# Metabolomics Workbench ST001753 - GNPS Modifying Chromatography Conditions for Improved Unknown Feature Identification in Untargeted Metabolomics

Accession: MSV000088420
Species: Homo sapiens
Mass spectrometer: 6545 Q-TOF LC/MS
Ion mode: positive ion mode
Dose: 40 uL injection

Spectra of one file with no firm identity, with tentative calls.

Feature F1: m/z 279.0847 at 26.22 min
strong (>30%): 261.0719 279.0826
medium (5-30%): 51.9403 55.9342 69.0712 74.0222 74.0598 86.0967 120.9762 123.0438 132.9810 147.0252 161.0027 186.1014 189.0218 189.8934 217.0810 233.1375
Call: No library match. No formula scored well. By mass alone: 123.0438 C7H7O2+, 86.0967 C5H12N+, 74.0598 C3H8NO+.

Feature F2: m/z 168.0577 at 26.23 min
strong (>30%): 115.0537 116.0618 [C9H8+•] 151.0303 [C9H8Cl+ loss of NH3] 168.0568 [C9H11ClN+ precursor]
medium (5-30%): 42.0351 56.0492 [C3H6N+ loss of C6H5Cl] 91.0523 104.0056 113.0146 [C6H6Cl+ loss of C3H5N] 117.0570 118.0630 125.8764 132.0799 [C9H10N+ loss of HCl] 133.0872 140.1026 153.0323
weak (<5%): 75.9483 91.9796
Call: Likely formula C9H10ClN ([M+H]+, ion C9H11ClN+). Likely class: Benzene and substituted derivatives.

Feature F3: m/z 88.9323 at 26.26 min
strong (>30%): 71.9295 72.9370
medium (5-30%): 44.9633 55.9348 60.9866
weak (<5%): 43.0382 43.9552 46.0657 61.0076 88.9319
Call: Likely inorganic or metal-containing ion.

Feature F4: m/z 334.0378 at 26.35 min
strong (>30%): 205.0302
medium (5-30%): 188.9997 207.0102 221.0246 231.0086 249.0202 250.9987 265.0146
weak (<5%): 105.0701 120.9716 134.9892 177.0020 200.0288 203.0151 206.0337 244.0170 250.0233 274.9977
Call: Reads as iron adduct ion (FeC14H16NO5+).

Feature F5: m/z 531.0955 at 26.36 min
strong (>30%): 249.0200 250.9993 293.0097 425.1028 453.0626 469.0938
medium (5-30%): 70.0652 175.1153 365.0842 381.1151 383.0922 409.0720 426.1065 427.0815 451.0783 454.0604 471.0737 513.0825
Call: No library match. Formula candidates: C17H27N2O13S2+ (score 0.78, explains 97%); C26H16FN4O8+ (score 0.17, explains 94%). If right, neutral C17H26N2O13S2, [M+H]+. Under C17H27N2O13S2+: peaks explained: 513.0825 C17H25N2O12S2+, 471.0737 C15H23N2O11S2+, 469.0938 C16H25N2O10S2+, 453.0626 C15H21N2O10S2+, 175.1153 C9H19OS+, 70.0652 C4H8N+. Mass differences fit H2O to 513.0825.

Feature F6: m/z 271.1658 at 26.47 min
strong (>30%): 55.0545 [C4H7+] 84.0444 [C4H6NO+ loss of C9H17NO3] 130.0496 [C5H8NO3+ loss of C8H15NO] 180.0803
medium (5-30%): 69.0700 [C5H9+] 83.0593 [C4H7N2+ loss of C9H16O4] 83.0854 [C6H11+ loss of C7H12N2O4] 97.1010 [C7H13+ loss of C6H10N2O4] 101.0706 [C4H9N2O+ loss of C9H14O3] 125.0959 [C8H13O+ loss of C5H10N2O3] 129.0655 [C5H9N2O2+ loss of C8H14O2] 142.1226 [C8H16NO+ loss of C5H7NO3] 147.0753 [C5H11N2O3+ loss of C8H12O] 182.0957 [C13H12N+ loss of H11NO4] 210.0905
weak (<5%): 79.0538 [C6H7+ loss of C7H16N2O4] 208.0756 236.0710
Call: Probably FA 8:1 amide of glutamine, C13H22N2O4, as [M+H]+.

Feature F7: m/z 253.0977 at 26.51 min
strong (>30%): 180.0804 [C13H10N+ loss of C2H3NO2] 182.0961 [C13H12N+ loss of C2HNO2] 210.0909 [C14H12NO+ loss of HNCO]
medium (5-30%): 181.0869 236.0681
weak (<5%): 55.0536 84.0422 97.1009 111.0803 125.0957 125.1063 129.0645 167.0735 175.0391 178.9988 192.0789 208.0770 211.0912
Call: [M+H]+ of C15H12N2O2; best candidate, uncertain: Oxcarbazepine, NC(=O)N1c2ccccc2CC(=O)c2ccccc21. Likely class: Benzazepines.
Ranked candidates for C15H12N2O2 [M+H]+: Oxcarbazepine, NC(=O)N1c2ccccc2CC(=O)c2ccccc21 0.60 | Carbamazepine-10,11-epoxide, NC(=O)N1c2ccccc2C2OC2c2ccccc21 0.19 | none of these 0.21

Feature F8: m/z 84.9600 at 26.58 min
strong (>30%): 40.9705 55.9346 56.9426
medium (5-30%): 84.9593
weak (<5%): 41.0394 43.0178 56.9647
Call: Likely inorganic or metal-containing ion.

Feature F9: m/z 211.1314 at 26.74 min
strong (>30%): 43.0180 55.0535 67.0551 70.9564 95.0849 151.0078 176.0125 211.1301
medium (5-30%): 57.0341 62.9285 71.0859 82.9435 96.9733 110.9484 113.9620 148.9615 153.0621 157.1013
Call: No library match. No formula scored well. By mass alone: 95.0849 C7H11+, 71.0859 C5H11+, 57.0341 C3H5O+, 55.0535 C4H7+, 43.0180 C2H3O+.

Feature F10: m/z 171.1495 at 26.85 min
strong (>30%): 46.0658 [C2H8N+ loss of C7H11NO] 72.0442 [C3H6NO+ loss of C6H13N] 89.0705 [C3H9N2O+ loss of C6H10]
medium (5-30%): 43.0542 [C3H7+ loss of C6H12N2O] 51.9399 53.9393 53.9473 54.9466 55.0179 [C3H3O+ loss of C6H16N2] 55.0544 [C4H7+ loss of C5H12N2O] 68.9357 79.9520 93.0709 93.9714 97.9382 127.0545 153.0680 169.1334
Call: Likely formula C9H18N2O ([M+H]+, ion C9H19N2O+).
Ranked candidates for C9H18N2O [M+H]+: 3-Cyclohexyl-1,1-dimethylurea, CN(C)C(=O)NC1CCCCC1 0.15 | none of these 0.85

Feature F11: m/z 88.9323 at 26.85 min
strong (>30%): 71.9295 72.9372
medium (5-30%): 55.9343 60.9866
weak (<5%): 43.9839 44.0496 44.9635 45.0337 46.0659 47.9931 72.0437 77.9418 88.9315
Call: Likely inorganic or metal-containing ion.

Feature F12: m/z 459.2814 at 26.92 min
strong (>30%): 45.0341 [C2H5O+] 89.0600 [C4H9O2+ (piece *CCOCCO)] 133.0857 [C6H13O3+ (piece *CCOCCOCCO)]
medium (5-30%): 87.0440 [C4H7O2+] 177.1118 [C8H17O4+ (piece *CCOCCOCCOCCO)]
weak (<5%): 73.0650 90.0629 131.0701 134.0891
Call: Likely decaethylene glycol, OCCOCCOCCOCCOCCOCCOCCOCCOCCOCCO (C20H42O11, [M+H]+). Likely class: Organooxygen compounds.
Ranked candidates for C20H42O11 [M+H]+: decaethylene glycol, OCCOCCOCCOCCOCCOCCOCCOCCOCCOCCO 0.81 | none of these 0.19

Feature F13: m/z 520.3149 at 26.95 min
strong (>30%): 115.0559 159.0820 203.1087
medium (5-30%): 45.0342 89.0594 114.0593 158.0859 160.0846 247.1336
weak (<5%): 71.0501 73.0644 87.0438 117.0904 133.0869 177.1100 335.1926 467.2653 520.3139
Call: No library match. No formula scored well. By mass alone: 89.0594 C4H9O2+, 45.0342 C2H5O+.

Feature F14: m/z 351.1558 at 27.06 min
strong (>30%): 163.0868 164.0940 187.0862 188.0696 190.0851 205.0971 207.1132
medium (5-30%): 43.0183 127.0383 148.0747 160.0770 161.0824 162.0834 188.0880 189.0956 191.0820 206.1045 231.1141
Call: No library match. No formula scored well. Mass differences fit C6H10O4 to 205.0971. By mass alone: 43.0183 C2H3O+.

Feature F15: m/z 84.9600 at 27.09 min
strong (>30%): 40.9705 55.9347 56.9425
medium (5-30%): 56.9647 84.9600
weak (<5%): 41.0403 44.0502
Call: Likely inorganic or metal-containing ion.

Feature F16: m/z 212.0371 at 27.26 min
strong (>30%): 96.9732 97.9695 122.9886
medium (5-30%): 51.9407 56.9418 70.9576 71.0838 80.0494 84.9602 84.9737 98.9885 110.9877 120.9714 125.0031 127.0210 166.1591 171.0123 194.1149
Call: Likely inorganic or metal-containing ion.

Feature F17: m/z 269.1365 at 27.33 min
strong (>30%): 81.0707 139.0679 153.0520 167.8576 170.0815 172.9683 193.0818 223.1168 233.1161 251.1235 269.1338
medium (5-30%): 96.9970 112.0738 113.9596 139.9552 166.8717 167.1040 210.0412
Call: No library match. No formula scored well. Mass differences fit 2 H2O to 233.1161.

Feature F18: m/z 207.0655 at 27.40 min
strong (>30%): 178.0634 207.0651 [C11H11O4+ precursor]
medium (5-30%): 43.0179 [C2H3O+ loss of C9H8O3] 55.0173 [C3H3O+ loss of C8H8O3] 77.0378 [C6H5+ loss of C5H6O4] 79.0534 [C6H7+ loss of C5H4O4] 83.0125 [C4H3O2+ loss of C7H8O2] 95.0858 105.0689 [C8H9+ loss of C3H2O4] 107.0492 [C7H7O+ loss of C4H4O3] 109.0656 [C7H9O+ loss of C4H2O3] 123.0447 [C7H7O2+ loss of C4H4O2] 132.9034 133.0633 133.0754 161.0713 179.0703 [C10H11O3+ loss of CO]
weak (<5%): 105.0333 [C7H5O+ loss of C4H6O3]
Call: Likely formula C11H10O4 ([M+H]+, ion C11H11O4+).
Ranked candidates for C11H10O4 [M+H]+: 6-(furan-2-yl)-4-hydroxy-3,5-dimethylpyran-2-one, Cc1c(-c2ccco2)oc(=O)c(C)c1O 0.14 | none of these 0.86

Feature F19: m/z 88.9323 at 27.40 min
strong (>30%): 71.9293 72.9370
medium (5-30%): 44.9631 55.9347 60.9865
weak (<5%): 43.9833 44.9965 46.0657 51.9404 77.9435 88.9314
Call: Likely inorganic or metal-containing ion.

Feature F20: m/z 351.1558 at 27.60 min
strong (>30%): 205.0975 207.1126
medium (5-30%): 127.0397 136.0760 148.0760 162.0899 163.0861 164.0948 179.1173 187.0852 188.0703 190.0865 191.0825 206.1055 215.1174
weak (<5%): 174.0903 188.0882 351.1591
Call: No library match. No formula scored well. Mass differences fit C6H10O4 to 205.0975. By mass alone: 136.0760 C8H10NO+.

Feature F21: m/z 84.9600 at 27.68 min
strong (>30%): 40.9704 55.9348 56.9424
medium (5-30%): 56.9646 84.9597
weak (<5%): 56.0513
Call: Likely inorganic or metal-containing ion.

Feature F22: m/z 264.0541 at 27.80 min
strong (>30%): 55.0185 [C3H3O+] 59.0495 [C3H7O+] 124.0750 [C7H10NO+ loss of C2H4O5S]
medium (5-30%): 41.0388 [C3H5+] 53.0394 [C4H5+] 57.0707 [C4H9+] 79.0537 [C6H7+ loss of C3H7NO6S] 80.0492 [C5H6N+ loss of C4H8O6S] 82.0277 [C4H4NO+ loss of C5H10O5S] 84.0451 [C4H6NO+ loss of C5H8O5S] 98.0220 98.0604 [C5H8NO+ loss of C4H6O5S] 109.0526 [C6H7NO+•] 112.0758 [C6H10NO+ loss of C3H4O5S] 163.9981 167.0697 [C9H11O3+ loss of H3NO3S] 184.0987 190.0131
Call: Ion formula probably C9H14NO6S+.
Ranked candidates for C9H13NO6S [M+H]+: CC1(C)C(C(=O)O)N2C(=O)C(CO)C2S1(=O)=O 0.44 | none of these 0.56

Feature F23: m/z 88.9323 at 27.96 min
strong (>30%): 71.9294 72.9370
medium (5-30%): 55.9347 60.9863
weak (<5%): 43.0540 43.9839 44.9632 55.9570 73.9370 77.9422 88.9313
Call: Likely inorganic or metal-containing ion.

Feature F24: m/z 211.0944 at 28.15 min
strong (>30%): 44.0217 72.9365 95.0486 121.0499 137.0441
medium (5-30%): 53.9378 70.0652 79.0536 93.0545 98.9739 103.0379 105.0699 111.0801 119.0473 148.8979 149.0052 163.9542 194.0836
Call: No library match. No formula scored well. By mass alone: 93.0545 C3H9O3+, 79.0536 C6H7+, 70.0652 C4H8N+.

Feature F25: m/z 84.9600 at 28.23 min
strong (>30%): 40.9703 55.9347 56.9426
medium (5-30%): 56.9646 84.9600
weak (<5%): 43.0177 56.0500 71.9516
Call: Likely inorganic or metal-containing ion.
